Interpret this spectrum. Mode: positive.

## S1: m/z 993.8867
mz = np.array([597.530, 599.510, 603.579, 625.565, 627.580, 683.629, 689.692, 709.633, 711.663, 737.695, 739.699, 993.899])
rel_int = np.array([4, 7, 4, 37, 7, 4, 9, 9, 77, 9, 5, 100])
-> Ion formula C63H118NaO6+; adduct and structure open. This scan alone may not settle the call. RT 30.0 min.

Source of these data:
Sample origin: Homo sapiens
Instrument: LTQ Orbitrap Velos
Run details: strain: HEK293T; treatment: viral protein NSP13 plasmid; time: 48 h; material: cells
Dataset: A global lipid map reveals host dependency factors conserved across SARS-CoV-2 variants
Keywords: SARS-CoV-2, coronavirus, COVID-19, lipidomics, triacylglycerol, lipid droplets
